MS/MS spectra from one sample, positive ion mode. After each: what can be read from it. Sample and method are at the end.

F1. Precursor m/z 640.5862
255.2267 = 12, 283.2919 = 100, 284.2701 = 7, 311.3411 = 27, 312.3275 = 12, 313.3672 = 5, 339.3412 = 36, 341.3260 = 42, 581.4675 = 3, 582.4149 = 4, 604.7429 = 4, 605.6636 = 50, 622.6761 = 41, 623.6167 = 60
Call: Ion formula probably C39H78NO5+. Much of the strong signal is not assigned to this ion. RT = 24.3 min

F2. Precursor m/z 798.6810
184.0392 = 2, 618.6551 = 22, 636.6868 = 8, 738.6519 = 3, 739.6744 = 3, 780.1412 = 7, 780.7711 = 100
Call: Composition C47H92NO8+; not identified further. A better scan would help confirm this. Much of the strong signal is not assigned to this ion. RT = 24.0 min

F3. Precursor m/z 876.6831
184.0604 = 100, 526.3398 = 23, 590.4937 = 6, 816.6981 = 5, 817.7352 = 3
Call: C52H95NO7P+; most likely C52H94NO7P as [M+H]+. No structure assigned. A better scan would help confirm this. RT = 23.8 min.
Annotated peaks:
- 184.0604 C8H10NO4+
- 526.3398 C29H51O6P+•

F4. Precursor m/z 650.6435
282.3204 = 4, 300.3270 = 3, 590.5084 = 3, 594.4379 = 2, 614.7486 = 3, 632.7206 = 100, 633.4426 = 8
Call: Ion formula probably C42H84NO3+. Much of the strong signal is not assigned to this ion. RT = 25.2 min

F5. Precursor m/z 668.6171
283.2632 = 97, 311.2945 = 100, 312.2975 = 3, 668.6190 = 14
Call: Ion formula probably C41H82NO5+. RT = 24.4 min.
Annotated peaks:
- 283.2632 C18H35O2+
- 311.2945 C20H39O2+
- 668.6190 C41H82NO5+ (precursor)

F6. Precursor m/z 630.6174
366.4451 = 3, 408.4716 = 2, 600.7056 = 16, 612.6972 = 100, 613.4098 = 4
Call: Ion formula probably C42H80NO2+. A better scan would help confirm this. Much of the strong signal is not assigned to this ion. RT = 24.5 min

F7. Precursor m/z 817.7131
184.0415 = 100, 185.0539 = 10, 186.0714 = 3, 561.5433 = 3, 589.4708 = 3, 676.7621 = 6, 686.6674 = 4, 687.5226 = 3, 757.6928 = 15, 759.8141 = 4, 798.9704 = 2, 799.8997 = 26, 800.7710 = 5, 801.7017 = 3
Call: Ion formula probably C47H98N2O6P+. A better scan would help confirm this. RT = 24.8 min

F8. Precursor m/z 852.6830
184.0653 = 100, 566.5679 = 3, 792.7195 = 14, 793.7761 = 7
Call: Ion formula probably C50H95NO7P+. A better scan would help confirm this. RT = 24.0 min

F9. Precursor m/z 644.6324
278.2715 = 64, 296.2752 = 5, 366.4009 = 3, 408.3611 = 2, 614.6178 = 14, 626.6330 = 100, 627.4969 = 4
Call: Composition C43H82NO2+; not identified further. A better scan would help confirm this. Much of the strong signal is not assigned to this ion. RT = 24.7 min

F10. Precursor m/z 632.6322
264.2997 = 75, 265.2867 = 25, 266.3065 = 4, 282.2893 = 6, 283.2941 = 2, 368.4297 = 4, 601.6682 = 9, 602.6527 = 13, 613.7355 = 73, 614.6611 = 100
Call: Reads as inorganic or metal-containing ion. A better scan would help confirm this. RT = 24.5 min

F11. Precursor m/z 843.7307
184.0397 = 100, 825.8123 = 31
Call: Ion formula probably C49H100N2O6P+. RT = 25.1 min

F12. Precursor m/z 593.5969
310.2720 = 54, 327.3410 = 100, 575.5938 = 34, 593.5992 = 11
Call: Ion formula probably C38H77N2O2+. RT = 23.9 min

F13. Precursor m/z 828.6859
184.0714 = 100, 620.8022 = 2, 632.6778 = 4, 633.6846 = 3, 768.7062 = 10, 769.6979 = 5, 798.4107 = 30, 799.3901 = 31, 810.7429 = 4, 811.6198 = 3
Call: Composition C48H95NO7P+; not identified further. A better scan would help confirm this. RT = 24.2 min

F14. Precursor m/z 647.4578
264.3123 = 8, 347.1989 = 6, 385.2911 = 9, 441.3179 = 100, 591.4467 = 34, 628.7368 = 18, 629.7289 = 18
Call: Composition C42H64O3P+; not identified further. A better scan would help confirm this. RT = 24.9 min

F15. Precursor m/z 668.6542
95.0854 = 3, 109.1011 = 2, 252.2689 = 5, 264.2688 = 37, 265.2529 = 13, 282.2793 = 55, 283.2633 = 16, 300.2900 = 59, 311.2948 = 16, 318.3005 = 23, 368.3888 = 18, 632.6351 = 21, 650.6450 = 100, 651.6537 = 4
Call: Probably Cer 42:0;O3, C42H85NO4, as [M+H]+. RT = 24.9 min.
Annotated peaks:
- 252.2689 C17H34N+
- 264.2688 C18H34N+
- 265.2529 C18H33O+
- 282.2793 C18H36NO+
- 283.2633 C18H35O2+
- 300.2900 C18H38NO2+
- 311.2948 C20H39O2+
- 318.3005 C18H40NO3+
- 368.3888 C24H50NO+
- 632.6351 C42H82NO2+ (loss of 2 H2O)
- 650.6450 C42H84NO3+ (loss of H2O)

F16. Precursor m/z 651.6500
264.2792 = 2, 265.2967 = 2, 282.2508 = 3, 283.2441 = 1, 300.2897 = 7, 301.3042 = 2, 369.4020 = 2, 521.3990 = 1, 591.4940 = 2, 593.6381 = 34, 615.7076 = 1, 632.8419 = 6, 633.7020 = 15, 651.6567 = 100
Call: Reads as inorganic or metal-containing ion. RT = 24.0 min

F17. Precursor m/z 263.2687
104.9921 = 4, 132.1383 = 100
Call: Ion formula probably C14H35N2O2+. RT = 25.1 min.
Annotated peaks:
- 132.1383 C7H18NO+ (loss of C7H17NO)

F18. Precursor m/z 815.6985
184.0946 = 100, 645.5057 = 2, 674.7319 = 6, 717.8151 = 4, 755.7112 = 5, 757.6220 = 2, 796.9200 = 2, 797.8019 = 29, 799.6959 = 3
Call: Ion formula probably C47H96N2O6P+. A better scan would help confirm this. RT = 25.0 min

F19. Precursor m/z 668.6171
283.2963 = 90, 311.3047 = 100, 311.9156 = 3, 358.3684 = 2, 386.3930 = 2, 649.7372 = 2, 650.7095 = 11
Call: Ion formula probably C41H82NO5+. A better scan would help confirm this. Much of the strong signal is not assigned to this ion. RT = 23.9 min

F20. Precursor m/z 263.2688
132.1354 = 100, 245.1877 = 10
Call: Ion formula probably C14H35N2O2+. A better scan would help confirm this. RT = 24.6 min

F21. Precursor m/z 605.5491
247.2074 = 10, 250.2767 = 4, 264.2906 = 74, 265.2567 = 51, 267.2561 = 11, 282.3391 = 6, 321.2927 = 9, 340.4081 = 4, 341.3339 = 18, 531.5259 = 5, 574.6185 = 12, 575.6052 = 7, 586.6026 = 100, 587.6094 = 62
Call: Ion formula probably C39H73O4+. A better scan would help confirm this. RT = 24.4 min

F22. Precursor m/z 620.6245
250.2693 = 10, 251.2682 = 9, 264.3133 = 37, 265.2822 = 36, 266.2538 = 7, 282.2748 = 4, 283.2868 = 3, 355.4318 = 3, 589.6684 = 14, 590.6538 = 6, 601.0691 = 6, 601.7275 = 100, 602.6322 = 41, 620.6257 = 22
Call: Reads as inorganic or metal-containing ion. A better scan would help confirm this. RT = 25.0 min

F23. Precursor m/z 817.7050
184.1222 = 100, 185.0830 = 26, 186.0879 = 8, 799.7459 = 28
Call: Ion formula probably C47H96N2O6P+. What was isolated is the M+2 isotope of that ion. RT = 24.4 min

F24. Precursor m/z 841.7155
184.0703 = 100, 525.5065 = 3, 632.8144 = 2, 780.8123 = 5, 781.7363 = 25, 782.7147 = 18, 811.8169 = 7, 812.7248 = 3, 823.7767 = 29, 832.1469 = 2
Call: Ion formula probably C49H98N2O6P+. A better scan would help confirm this. RT = 24.2 min

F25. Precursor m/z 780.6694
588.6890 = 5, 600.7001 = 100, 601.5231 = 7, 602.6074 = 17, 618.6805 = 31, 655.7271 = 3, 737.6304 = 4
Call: Composition C47H90NO7+; not identified further. A better scan would help confirm this. Much of the strong signal is not assigned to this ion. RT = 24.0 min

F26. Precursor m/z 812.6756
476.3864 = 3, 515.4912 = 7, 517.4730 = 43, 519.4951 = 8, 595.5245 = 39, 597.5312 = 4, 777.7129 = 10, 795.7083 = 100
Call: Ion formula probably C51H90NO6+. Much of the strong signal is not assigned to this ion. RT = 25.2 min

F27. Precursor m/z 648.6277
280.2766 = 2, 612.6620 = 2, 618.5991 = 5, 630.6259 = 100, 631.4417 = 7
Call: Ion formula probably C42H82NO3+. RT = 24.5 min

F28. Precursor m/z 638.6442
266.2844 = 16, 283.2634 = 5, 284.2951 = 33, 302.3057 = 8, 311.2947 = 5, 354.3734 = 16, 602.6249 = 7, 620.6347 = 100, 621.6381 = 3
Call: Probably Cer 41:0;O2, C41H83NO3, as [M+H]+. RT = 25.2 min.
Annotated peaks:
- 266.2844 C18H36N+
- 283.2634 C18H35O2+
- 284.2951 C18H38NO+
- 302.3057 C18H40NO2+
- 311.2947 C20H39O2+
- 354.3734 C23H48NO+
- 602.6249 C41H80NO+ (loss of 2 H2O)
- 620.6347 C41H82NO2+ (loss of H2O)

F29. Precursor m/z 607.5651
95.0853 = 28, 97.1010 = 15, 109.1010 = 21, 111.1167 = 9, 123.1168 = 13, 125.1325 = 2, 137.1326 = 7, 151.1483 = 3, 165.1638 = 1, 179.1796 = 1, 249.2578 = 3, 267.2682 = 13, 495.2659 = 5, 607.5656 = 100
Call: Composition C39H75O4+; not identified further. RT = 25.1 min.
Annotated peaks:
- 95.0853 C7H11+
- 97.1010 C7H13+
- 109.1010 C8H13+
- 111.1167 C8H15+
- 123.1168 C9H15+
- 125.1325 C9H17+
- 137.1326 C10H17+
- 151.1483 C11H19+
- 165.1638 C12H21+
- 179.1796 C13H23+
- 249.2578 C18H33+
- 267.2682 C18H35O+
- 607.5656 C39H75O4+ (precursor)

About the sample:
Sample origin: Homo sapiens
MS platform: LTQ Velos ETD
Material: blood plasma
Clinical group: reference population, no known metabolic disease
Method: LC-MS/MS lipidomics positive mode
Data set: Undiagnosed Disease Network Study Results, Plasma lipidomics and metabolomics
